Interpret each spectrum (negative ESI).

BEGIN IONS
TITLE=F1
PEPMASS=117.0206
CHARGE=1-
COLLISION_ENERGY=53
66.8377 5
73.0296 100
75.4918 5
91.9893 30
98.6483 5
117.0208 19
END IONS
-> Tentative composition C5HN4-. Another ion of the same compound would help confirm this. Elutes at 8.1 min.

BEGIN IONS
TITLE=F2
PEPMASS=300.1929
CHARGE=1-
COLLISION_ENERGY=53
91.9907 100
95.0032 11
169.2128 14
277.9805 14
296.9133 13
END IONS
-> C14H26N3O4-; most likely C14H27N3O4 as [M-H]-. No structure assigned. A better scan would help confirm this. Elutes at 8.2 min.

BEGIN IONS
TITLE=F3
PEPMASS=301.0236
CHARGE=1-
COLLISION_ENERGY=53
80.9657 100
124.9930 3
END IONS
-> C8H13O10S-; most likely C8H14O10S as [M-H]-. No structure assigned. Elutes at 8.0 min.

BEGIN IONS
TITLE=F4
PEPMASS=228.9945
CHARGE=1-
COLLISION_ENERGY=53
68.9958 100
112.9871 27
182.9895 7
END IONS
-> Peaks explained: 182.9895 C3HF6O2-, 68.9958 CF3-. Tentative composition C4H3F6O4-. Elutes at 8.1 min.

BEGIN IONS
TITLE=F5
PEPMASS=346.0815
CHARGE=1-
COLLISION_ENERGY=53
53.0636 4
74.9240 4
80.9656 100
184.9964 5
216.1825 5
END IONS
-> Ranked ion formulas (unconfirmed): C10H20NO10S- 0.10. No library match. Elutes at 8.1 min.

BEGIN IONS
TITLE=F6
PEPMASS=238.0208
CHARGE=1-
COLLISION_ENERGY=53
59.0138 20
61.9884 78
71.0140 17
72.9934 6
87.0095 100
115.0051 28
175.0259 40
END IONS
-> Losses from the precursor: C6H8O6 to 61.9884. Peaks explained: 87.0095 C3H3O3-, 72.9934 C2HO3-, 71.0140 C3H3O2-, 59.0138 C2H3O2-. Tentative composition C6H8NO9-. Elutes at 7.9 min.

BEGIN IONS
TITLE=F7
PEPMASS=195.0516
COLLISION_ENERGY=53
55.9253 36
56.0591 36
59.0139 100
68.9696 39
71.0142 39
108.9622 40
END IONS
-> Tentative composition C6H11O7-. A better scan would help confirm this. Some main peaks are unassigned, so the spectrum may be mixed. Elutes at 8.0 min.

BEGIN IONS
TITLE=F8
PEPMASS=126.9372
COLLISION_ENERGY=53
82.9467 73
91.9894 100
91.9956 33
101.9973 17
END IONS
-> Reads as inorganic or metal-containing ion. A better scan would help confirm this. Elutes at 8.3 min.

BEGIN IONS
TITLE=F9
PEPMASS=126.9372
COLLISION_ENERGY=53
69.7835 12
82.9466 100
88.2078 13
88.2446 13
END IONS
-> Reads as inorganic or metal-containing ion. A better scan would help confirm this. Elutes at 7.9 min.

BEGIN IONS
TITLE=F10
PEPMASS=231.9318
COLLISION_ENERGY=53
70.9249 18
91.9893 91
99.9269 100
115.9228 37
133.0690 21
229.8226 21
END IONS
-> Reads as inorganic or metal-containing ion. A better scan would help confirm this. Elutes at 7.9 min.

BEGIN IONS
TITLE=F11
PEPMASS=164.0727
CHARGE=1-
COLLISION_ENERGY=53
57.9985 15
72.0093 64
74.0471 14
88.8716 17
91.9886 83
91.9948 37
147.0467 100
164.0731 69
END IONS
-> Losses from the precursor: NH3 to 147.0467. Fragments with one fitting formula: 72.0093 C2H2NO2-. No formula scored well. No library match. Elutes at 8.3 min.

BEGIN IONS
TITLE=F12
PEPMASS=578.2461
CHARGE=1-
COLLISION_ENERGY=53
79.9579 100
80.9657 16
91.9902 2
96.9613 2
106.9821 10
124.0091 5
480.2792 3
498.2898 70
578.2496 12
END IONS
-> Losses from the precursor: SO3 to 498.2898. Fragment formulas: 498.2898 C26H44NO6S-, 80.9657 HO3S-. [M-H]- of C26H45NO9S2; probably Taurochenodeoxycholic acid 3-sulfate, CC(CCC(=O)NCCS(=O)(=O)O)C1CCC2C3C(O)CC4CC(OS(=O)(=O)O)CCC4(C)C3CCC12C or a near isomer. Class: Steroids and steroid derivatives. Elutes at 8.0 min.
Ranked candidates for C26H45NO9S2 [M-H]-: 19% Taurochenodeoxycholic acid 3-sulfate, CC(CCC(=O)NCCS(=O)(=O)O)C1CCC2C3C(O)CC4CC(OS(=O)(=O)O)CCC4(C)C3CCC12C; 18% Taurochenodeoxycholic acid 7-sulfate, CC(CCC(=O)NCCS(=O)(=O)O)C1CCC2C3C(OS(=O)(=O)O)CC4CC(O)CCC4(C)C3CCC12C; 11% taurodeoxycholic acid 3-sulfate, CC(CCC(=O)NCCS(=O)(=O)O)C1CCC2C3CCC4CC(OS(=O)(=O)O)CCC4(C)C3CC(O)C12C; 52% something else

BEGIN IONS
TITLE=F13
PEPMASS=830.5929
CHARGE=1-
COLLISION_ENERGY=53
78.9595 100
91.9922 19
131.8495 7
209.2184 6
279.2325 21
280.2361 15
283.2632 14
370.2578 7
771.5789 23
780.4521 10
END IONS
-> Main product ions: 279.2325 C18H31O2-, 78.9595 O3P-. Tentatively the lipid PC 36:2 (C44H84NO8P, [M+HCOO]-). Elutes at 8.3 min.

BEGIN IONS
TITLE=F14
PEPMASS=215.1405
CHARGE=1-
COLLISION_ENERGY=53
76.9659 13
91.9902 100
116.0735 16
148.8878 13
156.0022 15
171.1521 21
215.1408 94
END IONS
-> Losses from the precursor: CO2 to 171.1521. Ranked ion formulas (unconfirmed): C10H19N2O3- 0.17. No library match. Elutes at 8.2 min.

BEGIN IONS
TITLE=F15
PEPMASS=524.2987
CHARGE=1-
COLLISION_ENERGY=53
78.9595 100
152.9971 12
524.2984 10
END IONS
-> Tentative composition C24H47NO9P-. Class: Glycerophospholipids. Elutes at 8.2 min.

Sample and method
Source: Mus musculus
Acquired on: Thermo Q Exactive Orbitrap
Time: 4 h after injection
Treatment: intracerebroventricular leptin
Material: duodenum intestinal content
Dose: 3 µg per mouse
This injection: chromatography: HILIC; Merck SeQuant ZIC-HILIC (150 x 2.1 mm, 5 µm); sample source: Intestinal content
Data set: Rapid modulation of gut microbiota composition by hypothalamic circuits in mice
